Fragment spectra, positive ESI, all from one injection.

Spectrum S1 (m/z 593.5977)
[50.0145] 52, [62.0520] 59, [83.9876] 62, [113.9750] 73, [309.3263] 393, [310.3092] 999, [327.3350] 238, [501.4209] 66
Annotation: Tentatively CCCCCCCCCCCCCCCCCC(=O)NCCNC(=O)CCCCCCCCCCCCCCCCC or a related isomer (C38H76N2O2, [M+H]+). (p = 0.52). Elutes at 296 s.
Chance of each structure for C38H76N2O2 [M+H]+: 0.43 CCCCCCCCCCCCCCCCCC(=O)NCCNC(=O)CCCCCCCCCCCCCCCCC; 0.57 something else
Peaks: m/z 310.3092 C20H40NO+; m/z 309.3263 C20H41N2+

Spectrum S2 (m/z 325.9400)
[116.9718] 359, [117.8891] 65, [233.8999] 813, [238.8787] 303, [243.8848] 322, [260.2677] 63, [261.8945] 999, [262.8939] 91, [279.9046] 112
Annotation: Likely inorganic or metal-containing ion. (p = 0.80). Elutes at 318 s.

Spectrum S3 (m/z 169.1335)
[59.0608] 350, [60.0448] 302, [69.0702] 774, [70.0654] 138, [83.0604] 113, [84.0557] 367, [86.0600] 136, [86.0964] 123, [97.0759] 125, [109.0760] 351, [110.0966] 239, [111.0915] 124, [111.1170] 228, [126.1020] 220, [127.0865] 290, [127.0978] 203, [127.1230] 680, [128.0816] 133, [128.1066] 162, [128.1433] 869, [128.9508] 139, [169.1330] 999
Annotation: C9H17N2O+; most likely C9H16N2O as [M+H]+. No structure assigned. (p = 0.79). Elutes at 349 s.
Peaks: m/z 169.1330 precursor; m/z 128.1066 C7H14NO+ (C2H3N lost); m/z 127.1230 C7H15N2+ (C2H2O lost); m/z 127.0865 C6H11N2O+ (C3H6 lost); m/z 111.1170 C8H15+ (CH2N2O lost); m/z 111.0915 C6H11N2+ (C3H6O lost); m/z 110.0966 C7H12N+ (C2H5NO lost); m/z 109.0760 C6H9N2+ (C3H8O lost); m/z 97.0759 C5H9N2+ (C4H8O lost); m/z 86.0964 C5H12N+ (C4H5NO lost); m/z 86.0600 C4H8NO+ (C5H9N lost); m/z 83.0604 C4H7N2+ (C5H10O lost); m/z 70.0654 C4H8N+ (C5H9NO lost); m/z 69.0702 C5H9+; m/z 60.0448 C2H6NO+; m/z 59.0608 C2H7N2+

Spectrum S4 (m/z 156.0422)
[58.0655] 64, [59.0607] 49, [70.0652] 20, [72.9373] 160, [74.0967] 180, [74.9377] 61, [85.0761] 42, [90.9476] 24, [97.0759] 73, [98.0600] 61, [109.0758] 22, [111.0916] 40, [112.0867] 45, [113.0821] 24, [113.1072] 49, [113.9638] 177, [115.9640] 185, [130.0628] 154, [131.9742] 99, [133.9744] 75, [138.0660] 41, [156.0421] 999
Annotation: Precursor loses H3PO4 to 58.0655. Elutes at 352 s.

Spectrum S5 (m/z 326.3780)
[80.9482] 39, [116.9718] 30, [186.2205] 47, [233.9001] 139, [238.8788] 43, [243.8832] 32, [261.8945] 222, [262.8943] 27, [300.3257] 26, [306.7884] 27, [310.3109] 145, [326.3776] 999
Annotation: Tentative composition C22H48N+. Elutes at 355 s.

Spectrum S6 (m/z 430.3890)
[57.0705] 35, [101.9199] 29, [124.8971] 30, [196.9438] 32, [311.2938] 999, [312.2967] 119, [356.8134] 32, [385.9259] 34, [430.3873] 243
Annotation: Ranked ion formulas (unconfirmed): C25H52NO4+, score 0.76. Elutes at 358 s.

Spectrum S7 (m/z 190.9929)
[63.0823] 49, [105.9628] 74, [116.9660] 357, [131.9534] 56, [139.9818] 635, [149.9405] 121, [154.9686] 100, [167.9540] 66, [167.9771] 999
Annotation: Likely inorganic or metal-containing ion. (p = 0.80). Elutes at 399 s.

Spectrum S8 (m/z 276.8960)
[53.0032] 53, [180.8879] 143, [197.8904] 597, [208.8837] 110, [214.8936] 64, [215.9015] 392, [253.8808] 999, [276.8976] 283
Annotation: Likely inorganic or metal-containing ion. (p = 0.80). Elutes at 404 s.

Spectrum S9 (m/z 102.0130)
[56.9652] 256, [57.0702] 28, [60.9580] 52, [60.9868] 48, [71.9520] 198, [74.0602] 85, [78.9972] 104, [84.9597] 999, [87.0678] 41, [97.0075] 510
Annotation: Likely inorganic or metal-containing ion. (p = 0.80). Elutes at 569 s.

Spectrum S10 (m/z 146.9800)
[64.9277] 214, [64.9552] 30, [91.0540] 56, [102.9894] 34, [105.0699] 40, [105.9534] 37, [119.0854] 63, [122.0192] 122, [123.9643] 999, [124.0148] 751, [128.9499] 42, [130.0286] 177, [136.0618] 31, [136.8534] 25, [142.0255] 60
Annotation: Unknown. Elutes at 609 s.

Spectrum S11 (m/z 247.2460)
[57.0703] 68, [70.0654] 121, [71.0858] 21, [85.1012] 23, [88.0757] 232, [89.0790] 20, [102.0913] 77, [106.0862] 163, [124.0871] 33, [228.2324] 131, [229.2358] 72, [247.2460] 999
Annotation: Tentative composition C14H32NO2+. The selected precursor is its M+1 isotope peak. (p = 0.65). Elutes at 612 s.

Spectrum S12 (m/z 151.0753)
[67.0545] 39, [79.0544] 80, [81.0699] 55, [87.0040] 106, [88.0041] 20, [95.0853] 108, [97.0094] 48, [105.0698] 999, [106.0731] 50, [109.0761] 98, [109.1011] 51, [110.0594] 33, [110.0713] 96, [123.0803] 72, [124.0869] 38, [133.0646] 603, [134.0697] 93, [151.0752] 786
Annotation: C9H11O2+; most likely C9H10O2 as [M+H]+. No structure assigned. (p = 0.76). Elutes at 632 s.
Peaks: m/z 151.0752 precursor; m/z 133.0646 C9H9O+ (H2O lost); m/z 123.0803 C8H11O+ (CO lost); m/z 105.0698 C8H9+ (CH2O2 lost); m/z 95.0853 C7H11+ (C2O2 lost); m/z 81.0699 C6H9+ (C3H2O2 lost); m/z 79.0544 C6H7+ (C3H4O2 lost)

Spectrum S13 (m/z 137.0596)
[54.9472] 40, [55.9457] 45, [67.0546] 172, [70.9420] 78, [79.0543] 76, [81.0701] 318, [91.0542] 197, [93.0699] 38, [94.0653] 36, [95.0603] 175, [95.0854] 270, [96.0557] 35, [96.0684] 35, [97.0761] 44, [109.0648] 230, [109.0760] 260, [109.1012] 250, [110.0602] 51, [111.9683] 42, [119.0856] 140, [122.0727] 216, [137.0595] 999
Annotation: The ion is C8H9O2+. Elutes at 633 s.

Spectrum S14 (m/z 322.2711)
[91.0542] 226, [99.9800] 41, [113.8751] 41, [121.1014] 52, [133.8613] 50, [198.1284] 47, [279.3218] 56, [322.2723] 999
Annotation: Likely siloxane background ion. This scan alone may not settle the call. (p = 0.93). Elutes at 633 s.

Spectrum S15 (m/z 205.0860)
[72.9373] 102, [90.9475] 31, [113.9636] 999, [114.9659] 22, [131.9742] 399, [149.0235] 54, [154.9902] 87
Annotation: Tentative composition C12H13O3+. This spectrum alone may not be enough to confirm it. Much of the strong signal is not assigned to this ion. Elutes at 637 s.

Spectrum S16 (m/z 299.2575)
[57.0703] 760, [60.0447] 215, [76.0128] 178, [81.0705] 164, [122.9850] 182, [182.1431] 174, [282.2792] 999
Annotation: Tentative composition C18H35O3+. Elutes at 638 s.

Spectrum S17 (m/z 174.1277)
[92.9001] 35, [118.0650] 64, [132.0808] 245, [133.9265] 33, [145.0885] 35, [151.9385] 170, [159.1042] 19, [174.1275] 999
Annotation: Tentatively 2,2,4-Trimethyl-1,2-dihydroquinoline, CC1=CC(C)(C)Nc2ccccc21 or a related isomer (C12H15N, [M+H]+). (p = 0.61). Elutes at 644 s.
Chance of each structure for C12H15N [M+H]+: 0.40 2,2,4-Trimethyl-1,2-dihydroquinoline, CC1=CC(C)(C)Nc2ccccc21; 0.60 something else
Peaks: m/z 174.1275 precursor; m/z 145.0885 C10H11N+•; m/z 132.0808 C9H10N+ (C3H6 lost); m/z 118.0650 C8H8N+ (C4H8 lost)

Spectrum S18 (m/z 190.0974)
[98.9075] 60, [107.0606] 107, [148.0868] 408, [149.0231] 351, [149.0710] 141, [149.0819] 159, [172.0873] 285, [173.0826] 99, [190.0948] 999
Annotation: Precursor loses H2O to 172.0873, C2H2O to 148.0868. Elutes at 798 s.

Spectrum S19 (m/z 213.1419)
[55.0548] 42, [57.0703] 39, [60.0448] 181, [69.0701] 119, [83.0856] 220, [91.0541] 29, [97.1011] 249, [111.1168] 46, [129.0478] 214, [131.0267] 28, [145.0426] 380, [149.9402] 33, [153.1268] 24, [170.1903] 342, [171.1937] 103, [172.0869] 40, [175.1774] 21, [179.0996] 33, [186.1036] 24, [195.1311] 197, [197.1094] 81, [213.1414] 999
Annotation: Precursor loses H2O to 195.1311. Elutes at 827 s.

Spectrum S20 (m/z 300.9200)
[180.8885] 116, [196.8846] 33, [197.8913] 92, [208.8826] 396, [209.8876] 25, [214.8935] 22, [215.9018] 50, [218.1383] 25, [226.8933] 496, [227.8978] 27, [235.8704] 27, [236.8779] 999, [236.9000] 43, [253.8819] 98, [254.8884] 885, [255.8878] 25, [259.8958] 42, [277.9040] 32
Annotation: Likely inorganic or metal-containing ion. (p = 0.80). Elutes at 857 s.

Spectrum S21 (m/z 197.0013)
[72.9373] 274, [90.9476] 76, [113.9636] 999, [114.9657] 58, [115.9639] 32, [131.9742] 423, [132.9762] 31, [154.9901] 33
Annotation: Likely inorganic or metal-containing ion. (p = 0.80). Elutes at 860 s.

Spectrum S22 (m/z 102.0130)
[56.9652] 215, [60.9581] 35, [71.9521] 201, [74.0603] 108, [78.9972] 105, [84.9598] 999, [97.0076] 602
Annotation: Likely inorganic or metal-containing ion. (p = 0.80). Elutes at 913 s.

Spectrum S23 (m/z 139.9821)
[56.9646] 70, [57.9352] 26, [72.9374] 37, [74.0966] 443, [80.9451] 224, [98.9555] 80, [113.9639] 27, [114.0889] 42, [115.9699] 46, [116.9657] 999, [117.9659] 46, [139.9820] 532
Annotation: Likely inorganic or metal-containing ion. (p = 0.80). Elutes at 956 s.

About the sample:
Acquired on: Q Exactive
Sample: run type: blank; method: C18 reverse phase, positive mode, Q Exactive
Project: ONR Primary - Stool
